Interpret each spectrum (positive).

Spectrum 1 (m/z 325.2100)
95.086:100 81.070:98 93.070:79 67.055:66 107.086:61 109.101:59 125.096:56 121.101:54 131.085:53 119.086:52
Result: Fragments with one fitting formula: 121.101 C9H13+, 119.086 C9H11+, 109.101 C8H13+, 107.086 C8H11+, 95.086 C7H11+, 93.070 C7H9+, 81.070 C6H9+, 67.055 C5H7+. RT 4.0 min.

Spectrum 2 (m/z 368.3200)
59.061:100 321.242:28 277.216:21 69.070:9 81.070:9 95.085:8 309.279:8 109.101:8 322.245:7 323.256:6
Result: Fragments with one fitting formula: 109.101 C8H13+, 95.085 C7H11+, 81.070 C6H9+, 69.070 C5H9+, 59.061 C2H7N2+. RT 5.0 min.

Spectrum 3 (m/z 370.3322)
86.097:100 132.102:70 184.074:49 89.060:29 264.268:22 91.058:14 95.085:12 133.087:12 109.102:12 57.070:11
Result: Fragments with one fitting formula: 133.087 C6H13O3+, 109.102 C8H13+, 95.085 C7H11+, 89.060 C4H9O2+, 86.097 C5H12N+, 57.070 C4H9+. Possible markers: 89.060 (polyethylene glycol unit). RT 5.2 min.

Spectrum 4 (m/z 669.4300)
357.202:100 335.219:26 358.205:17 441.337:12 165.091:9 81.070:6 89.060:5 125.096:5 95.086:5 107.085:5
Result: Fragments with one fitting formula: 95.086 C7H11+, 89.060 C4H9O2+, 81.070 C6H9+. RT 3.8 min.

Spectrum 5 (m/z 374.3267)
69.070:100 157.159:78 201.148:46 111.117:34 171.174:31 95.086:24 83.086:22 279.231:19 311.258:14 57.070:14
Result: Tentative composition C21H44NO4+. RT 5.2 min.
Fragment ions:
- 311.258 = C19H35O3+ (C2H9NO lost)
- 279.231 = C18H31O2+ (C3H13NO2 lost)
- 201.148 = C11H21O3+ (C10H23NO lost)
- 171.174 = C11H23O+
- 157.159 = C10H21O+
- 111.117 = C8H15+
- 95.086 = C7H11+
- 83.086 = C6H11+
- 69.070 = C5H9+
- 57.070 = C4H9+

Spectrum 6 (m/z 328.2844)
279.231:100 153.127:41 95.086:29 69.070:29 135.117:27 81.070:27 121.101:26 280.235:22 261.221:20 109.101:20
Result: A weak lead: FA 18:2;O methyl ester, C19H34O3, [M+NH4]+. RT 5.1 min.
Fragment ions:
- 279.231 = C18H31O2+ (CH7NO lost)
- 261.221 = C18H29O+ (CH9NO2 lost)
- 153.127 = C10H17O+ (C9H21NO2 lost)
- 135.117 = C10H15+ (C9H23NO3 lost)
- 121.101 = C9H13+
- 109.101 = C8H13+
- 95.086 = C7H11+
- 81.070 = C6H9+
- 69.070 = C5H9+

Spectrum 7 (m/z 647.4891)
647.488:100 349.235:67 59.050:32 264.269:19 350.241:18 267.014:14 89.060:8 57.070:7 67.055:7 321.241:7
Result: Fragments with one fitting formula: 89.060 C4H9O2+, 67.055 C5H7+, 59.050 C3H7O+, 57.070 C4H9+. RT 5.4 min.

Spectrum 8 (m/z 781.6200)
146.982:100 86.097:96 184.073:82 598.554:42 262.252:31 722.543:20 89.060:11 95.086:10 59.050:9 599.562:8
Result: Likely formula C43H87N2O6P ([M+Na]+, ion C43H87N2NaO6P+). RT 5.3 min.
Fragment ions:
- 722.543 = C40H78NNaO6P+ (C3H9N lost)
- 146.982 = C2H5NaO4P+
- 95.086 = C7H11+
- 86.097 = C5H12N+
- 59.050 = C3H7O+

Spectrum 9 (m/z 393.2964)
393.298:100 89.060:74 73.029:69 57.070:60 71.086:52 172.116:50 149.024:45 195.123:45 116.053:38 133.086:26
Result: Candidate ion formulas, none certain: C19H41N2O6+ (score 0.19, explains 75%). Fragments with one fitting formula: 89.060 C4H9O2+, 73.029 C3H5O2+, 71.086 C5H11+, 57.070 C4H9+. Possible markers: 89.060 (polyethylene glycol unit). RT 5.4 min.

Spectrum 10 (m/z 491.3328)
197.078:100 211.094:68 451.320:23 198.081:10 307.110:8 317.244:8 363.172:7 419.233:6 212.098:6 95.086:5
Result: Tentative composition C27H48NaO6+. Another ion of the same compound would help confirm this. RT 5.3 min.
Fragment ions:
- 317.244 = C19H34NaO2+ (C8H14O4 lost)
- 211.094 = C9H16NaO4+
- 197.078 = C8H14NaO4+
- 95.086 = C7H11+

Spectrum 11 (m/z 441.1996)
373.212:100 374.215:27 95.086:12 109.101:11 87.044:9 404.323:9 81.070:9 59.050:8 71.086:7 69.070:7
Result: Fragments with one fitting formula: 109.101 C8H13+, 95.086 C7H11+, 87.044 C4H7O2+, 81.070 C6H9+, 71.086 C5H11+, 69.070 C5H9+, 59.050 C3H7O+. RT 5.0 min.

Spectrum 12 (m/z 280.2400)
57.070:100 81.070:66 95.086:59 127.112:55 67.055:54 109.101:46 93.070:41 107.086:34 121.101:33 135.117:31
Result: Tentative composition C16H35KN+. Another ion of the same compound would help confirm this. RT 3.7 min.

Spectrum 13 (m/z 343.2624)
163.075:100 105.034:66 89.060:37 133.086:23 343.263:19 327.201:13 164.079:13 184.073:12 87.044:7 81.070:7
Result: Tentative composition C23H35O2+. RT 5.4 min.
Fragment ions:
- 343.263 = C23H35O2+ precursor
- 163.075 = C10H11O2+ (C13H24 lost)
- 105.034 = C7H5O+
- 87.044 = C4H7O2+
- 81.070 = C6H9+

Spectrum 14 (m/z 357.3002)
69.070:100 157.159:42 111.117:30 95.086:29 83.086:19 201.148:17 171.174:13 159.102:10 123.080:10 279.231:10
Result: Likely formula C21H40O4 ([M+H]+, ion C21H41O4+). RT 5.2 min.
Fragment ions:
- 279.231 = C18H31O2+ (C3H10O2 lost)
- 201.148 = C11H21O3+ (C10H20O lost)
- 171.174 = C11H23O+ (C10H18O3 lost)
- 159.102 = C8H15O3+ (C13H26O lost)
- 157.159 = C10H21O+
- 123.080 = C8H11O+
- 111.117 = C8H15+
- 95.086 = C7H11+
- 83.086 = C6H11+
- 69.070 = C5H9+

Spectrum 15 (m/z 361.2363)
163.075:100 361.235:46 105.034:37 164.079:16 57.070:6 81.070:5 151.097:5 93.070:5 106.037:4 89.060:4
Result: Tentative composition C20H34NaO4+. RT 4.8 min.
Fragment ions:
- 361.235 = C20H34NaO4+ precursor
- 163.075 = C10H11O2+ (C10H23NaO2 lost)
- 151.097 = C6H15O4+
- 105.034 = C7H5O+
- 93.070 = C7H9+
- 81.070 = C6H9+
- 57.070 = C4H9+

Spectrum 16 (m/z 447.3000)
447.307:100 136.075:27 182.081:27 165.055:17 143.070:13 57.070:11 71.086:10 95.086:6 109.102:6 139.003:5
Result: Fragments with one fitting formula: 109.102 C8H13+, 95.086 C7H11+, 71.086 C5H11+, 57.070 C4H9+. RT 5.1 min.

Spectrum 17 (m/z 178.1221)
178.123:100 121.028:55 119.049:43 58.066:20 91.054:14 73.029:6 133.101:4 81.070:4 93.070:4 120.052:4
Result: Composition C11H16NO+; not identified further. RT 3.8 min.
Fragment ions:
- 178.123 = C11H16NO+ precursor
- 133.101 = C10H13+ (CH3NO lost)
- 119.049 = C8H7O+ (C3H9N lost)
- 93.070 = C7H9+ (C4H7NO lost)
- 91.054 = C7H7+ (C4H9NO lost)
- 81.070 = C6H9+ (C5H7NO lost)
- 58.066 = C3H8N+ (C8H8O lost)
Structure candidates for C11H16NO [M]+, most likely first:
- trimethyl(phenacyl)azanium, C[N+](C)(C)CC(=O)c1ccccc1, p=37%
- (2-formylphenyl)methyl-trimethylazanium, C[N+](C)(C)Cc1ccccc1C=O, p=6%
- (3-formylphenyl)methyl-trimethylazanium, C[N+](C)(C)Cc1cccc(C=O)c1, p=5%
- other, p=52%

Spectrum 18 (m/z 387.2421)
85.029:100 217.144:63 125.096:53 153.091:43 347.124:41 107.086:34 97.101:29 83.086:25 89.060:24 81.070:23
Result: Fragments with one fitting formula: 107.086 C8H11+, 97.101 C7H13+, 89.060 C4H9O2+, 85.029 C4H5O2+, 83.086 C6H11+, 81.070 C6H9+. Possible markers: 89.060 (polyethylene glycol unit). RT 4.1 min.

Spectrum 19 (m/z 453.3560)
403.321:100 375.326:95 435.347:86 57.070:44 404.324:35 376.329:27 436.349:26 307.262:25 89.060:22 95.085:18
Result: Tentative composition C27H49O5+. RT 5.4 min.
Fragment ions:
- 435.347 = C27H47O4+ (H2O lost)
- 403.321 = C26H43O3+ (CH6O2 lost)
- 375.326 = C25H43O2+ (C2H6O3 lost)
- 307.262 = C20H35O2+ (C7H14O3 lost)
- 95.085 = C7H11+
- 57.070 = C4H9+

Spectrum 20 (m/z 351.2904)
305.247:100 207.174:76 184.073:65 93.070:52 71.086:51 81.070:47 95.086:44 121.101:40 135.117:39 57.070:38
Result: Fragments with one fitting formula: 135.117 C10H15+, 121.101 C9H13+, 95.086 C7H11+, 93.070 C7H9+, 81.070 C6H9+, 71.086 C5H11+, 57.070 C4H9+. RT 5.4 min.

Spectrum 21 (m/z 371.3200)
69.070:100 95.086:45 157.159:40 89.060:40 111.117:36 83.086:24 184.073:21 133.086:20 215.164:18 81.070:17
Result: Fragments with one fitting formula: 111.117 C8H15+, 95.086 C7H11+, 89.060 C4H9O2+, 83.086 C6H11+, 81.070 C6H9+, 69.070 C5H9+. Possible markers: 89.060 (polyethylene glycol unit). RT 5.3 min.

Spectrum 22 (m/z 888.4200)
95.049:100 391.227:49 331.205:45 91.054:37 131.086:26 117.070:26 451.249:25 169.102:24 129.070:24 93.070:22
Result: Tentative composition C42H66NO19+. RT 3.8 min.
Fragment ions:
- 451.249 = C28H35O5+
- 391.227 = C26H31O3+
- 331.205 = C24H27O+
- 169.102 = C13H13+
- 131.086 = C10H11+
- 129.070 = C10H9+
- 117.070 = C9H9+
- 95.049 = C6H7O+
- 93.070 = C7H9+
- 91.054 = C7H7+

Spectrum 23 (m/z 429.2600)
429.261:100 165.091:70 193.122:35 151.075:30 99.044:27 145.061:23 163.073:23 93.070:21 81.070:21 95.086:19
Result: Candidate ion formulas, none certain: C21H37N2O7+ (score 0.19, explains 95%). Fragments with one fitting formula: 145.061 C5H9N2O3+, 95.086 C7H11+, 93.070 C7H9+, 81.070 C6H9+. RT 3.8 min.

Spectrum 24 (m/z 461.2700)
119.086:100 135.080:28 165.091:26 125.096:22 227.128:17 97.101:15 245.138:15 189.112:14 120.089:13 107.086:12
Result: Fragments with one fitting formula: 119.086 C9H11+, 107.086 C8H11+, 97.101 C7H13+. RT 3.6 min.

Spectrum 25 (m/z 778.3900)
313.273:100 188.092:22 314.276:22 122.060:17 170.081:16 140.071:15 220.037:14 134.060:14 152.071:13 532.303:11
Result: No confident match or formula. RT 3.8 min.

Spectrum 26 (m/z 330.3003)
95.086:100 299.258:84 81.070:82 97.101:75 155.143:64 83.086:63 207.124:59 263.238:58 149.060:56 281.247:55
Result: Likely formula C19H36O3 ([M+NH4]+, ion C19H40NO3+). RT 5.2 min.
Fragment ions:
- 299.258 = C18H35O3+ (CH5N lost)
- 281.247 = C18H33O2+ (CH7NO lost)
- 263.238 = C18H31O+ (CH9NO2 lost)
- 155.143 = C10H19O+ (C9H21NO2 lost)
- 97.101 = C7H13+
- 95.086 = C7H11+
- 83.086 = C6H11+
- 81.070 = C6H9+

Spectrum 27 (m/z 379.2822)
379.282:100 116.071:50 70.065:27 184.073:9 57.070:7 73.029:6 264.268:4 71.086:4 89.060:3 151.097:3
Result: Fragments with one fitting formula: 116.071 C5H10NO2+, 89.060 C4H9O2+, 73.029 C3H5O2+, 71.086 C5H11+, 70.065 C4H8N+, 57.070 C4H9+. Possible markers: 70.065 (proline immonium). RT 5.2 min.

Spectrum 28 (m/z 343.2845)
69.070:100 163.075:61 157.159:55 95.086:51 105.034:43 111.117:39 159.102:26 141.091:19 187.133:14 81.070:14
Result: Tentative composition C20H39O4+. RT 4.6 min.
Fragment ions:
- 187.133 = C10H19O3+ (C10H20O lost)
- 159.102 = C8H15O3+ (C12H24O lost)
- 157.159 = C10H21O+ (C10H18O3 lost)
- 141.091 = C8H13O2+
- 111.117 = C8H15+
- 105.034 = C7H5O+
- 95.086 = C7H11+
- 81.070 = C6H9+
- 69.070 = C5H9+

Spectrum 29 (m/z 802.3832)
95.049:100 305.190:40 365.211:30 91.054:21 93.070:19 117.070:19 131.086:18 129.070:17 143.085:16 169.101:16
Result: Tentative composition C38H60NO17+. RT 3.7 min.
Fragment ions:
- 365.211 = C24H29O3+
- 305.190 = C22H25O+
- 169.101 = C13H13+
- 143.085 = C11H11+
- 131.086 = C10H11+
- 129.070 = C10H9+
- 117.070 = C9H9+
- 95.049 = C6H7O+
- 93.070 = C7H9+
- 91.054 = C7H7+

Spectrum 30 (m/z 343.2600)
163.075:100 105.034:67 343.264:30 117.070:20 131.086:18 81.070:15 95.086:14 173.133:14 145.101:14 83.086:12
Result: Tentative composition C18H35N2O4+. The call may need more than this one scan. RT 4.9 min.
Fragment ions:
- 173.133 = C13H17+ (C5H18N2O4 lost)
- 163.075 = C10H11O2+ (C8H24N2O2 lost)
- 145.101 = C11H13+ (C7H22N2O4 lost)
- 131.086 = C10H11+
- 117.070 = C9H9+
- 105.034 = C7H5O+
- 95.086 = C7H11+
- 83.086 = C6H11+
- 81.070 = C6H9+

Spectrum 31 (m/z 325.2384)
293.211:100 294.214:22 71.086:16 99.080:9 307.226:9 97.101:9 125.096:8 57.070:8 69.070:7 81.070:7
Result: A weak lead: FA 18:3;O2 methyl ester, C19H32O4, [M+H]+. RT 4.6 min.
Fragment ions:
- 307.226 = C19H31O3+ (H2O lost)
- 293.211 = C18H29O3+ (CH4O lost)
- 125.096 = C8H13O+
- 99.080 = C6H11O+
- 97.101 = C7H13+
- 81.070 = C6H9+
- 71.086 = C5H11+
- 69.070 = C5H9+
- 57.070 = C4H9+

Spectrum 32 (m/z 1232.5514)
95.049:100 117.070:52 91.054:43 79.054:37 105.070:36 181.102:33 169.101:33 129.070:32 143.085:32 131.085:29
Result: Fragments with one fitting formula: 169.101 C13H13+, 143.085 C11H11+, 131.085 C10H11+, 129.070 C10H9+, 117.070 C9H9+, 105.070 C8H9+, 91.054 C7H7+, 79.054 C6H7+. Possible markers: 91.054 (benzyl or tropylium). RT 4.1 min.

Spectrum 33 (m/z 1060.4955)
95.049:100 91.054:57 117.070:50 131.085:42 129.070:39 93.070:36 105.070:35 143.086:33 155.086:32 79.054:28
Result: Fragments with one fitting formula: 155.086 C12H11+, 143.086 C11H11+, 131.085 C10H11+, 129.070 C10H9+, 117.070 C9H9+, 105.070 C8H9+, 93.070 C7H9+, 91.054 C7H7+, 79.054 C6H7+. Possible markers: 91.054 (benzyl or tropylium). RT 4.0 min.

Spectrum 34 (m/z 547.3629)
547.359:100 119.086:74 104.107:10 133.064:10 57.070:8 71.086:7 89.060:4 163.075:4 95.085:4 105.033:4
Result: Fragments with one fitting formula: 119.086 C9H11+, 104.107 C5H14NO+, 95.085 C7H11+, 89.060 C4H9O2+, 71.086 C5H11+, 57.070 C4H9+. RT 5.1 min.

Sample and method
Organism or sample type: Homo sapiens
MS platform: Q Exactive
Extract: ethanol-water (9:1)
Method: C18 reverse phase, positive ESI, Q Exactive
Material: feces
Time: day 9
